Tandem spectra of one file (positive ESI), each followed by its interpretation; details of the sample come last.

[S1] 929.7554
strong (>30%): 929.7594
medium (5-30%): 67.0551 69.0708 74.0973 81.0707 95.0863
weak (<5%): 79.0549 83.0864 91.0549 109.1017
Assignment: Best ion formula, uncertain: C59H102NaO6+. (p = 0.78). Retention 16.5 min.
Annotated peaks: m/z 67.0551 C5H7+; m/z 69.0708 C5H9+; m/z 79.0549 C6H7+; m/z 81.0707 C6H9+; m/z 83.0864 C6H11+; m/z 91.0549 C7H7+; m/z 95.0863 C7H11+; m/z 109.1017 C8H13+; m/z 929.7594 C59H102NaO6+ precursor

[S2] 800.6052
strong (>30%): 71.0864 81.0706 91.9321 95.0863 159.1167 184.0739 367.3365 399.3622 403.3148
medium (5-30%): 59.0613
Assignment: Fragments with one fitting formula: 95.0863 C7H11+, 81.0706 C6H9+, 71.0864 C5H11+, 59.0613 C2H7N2+. No formula scored well. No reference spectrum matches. Retention 16.5 min.

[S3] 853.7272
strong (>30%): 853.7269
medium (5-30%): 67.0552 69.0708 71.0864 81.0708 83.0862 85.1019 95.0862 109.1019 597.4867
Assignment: Fragments with one fitting formula: 109.1019 C8H13+, 95.0862 C7H11+, 85.1019 C6H13+, 83.0862 C6H11+, 81.0708 C6H9+, 71.0864 C5H11+, 69.0708 C5H9+, 67.0552 C5H7+. No formula scored well. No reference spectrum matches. Retention 16.6 min.

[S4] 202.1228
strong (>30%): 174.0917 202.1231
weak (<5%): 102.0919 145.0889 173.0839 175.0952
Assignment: Tentatively 6-ethoxy-2,4-dimethylquinoline, CCOc1ccc2nc(C)cc(C)c2c1 (C13H15NO, [M+H]+). (p = 0.67). Retention 16.6 min.
Structure candidates for C13H15NO [M+H]+, most likely first: 6-ethoxy-2,4-dimethylquinoline, CCOc1ccc2nc(C)cc(C)c2c1 0.67; none of these 0.33
Annotated peaks: m/z 174.0917 C11H12NO+ (loss of C2H4); m/z 202.1231 C13H16NO+ precursor

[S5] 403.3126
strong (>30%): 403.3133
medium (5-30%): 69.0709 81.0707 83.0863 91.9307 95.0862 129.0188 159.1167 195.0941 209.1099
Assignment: Fragments with one fitting formula: 95.0862 C7H11+, 83.0863 C6H11+, 81.0707 C6H9+, 69.0709 C5H9+. Tentative formulas, best first: C28H39N2+, score 0.22. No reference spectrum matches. Retention 16.6 min.

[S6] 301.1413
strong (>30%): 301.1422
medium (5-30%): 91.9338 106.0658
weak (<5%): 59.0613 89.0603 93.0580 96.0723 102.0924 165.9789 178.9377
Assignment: Best ion formula, uncertain: C16H22NaO4+. This scan alone may not settle the call. Retention 16.7 min.

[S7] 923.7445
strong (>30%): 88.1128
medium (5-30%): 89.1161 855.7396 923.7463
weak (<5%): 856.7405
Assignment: The ion is C57H104KO6+. This ion alone may not settle the call. Much of the strong signal is not assigned to this ion. Retention 16.8 min.

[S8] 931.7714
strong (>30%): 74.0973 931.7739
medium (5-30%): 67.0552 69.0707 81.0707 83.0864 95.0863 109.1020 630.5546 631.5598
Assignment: Best ion formula, uncertain: C59H104NaO6+. Retention 16.8 min.

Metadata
Species: Homo sapiens
MS platform: Q-Exactive
Preparation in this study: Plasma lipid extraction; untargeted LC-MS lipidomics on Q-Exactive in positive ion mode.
Method: positive mode LC-MS, Q-Exactive
Material: plasma
Clinical group: early-stage lung cancer
Dataset: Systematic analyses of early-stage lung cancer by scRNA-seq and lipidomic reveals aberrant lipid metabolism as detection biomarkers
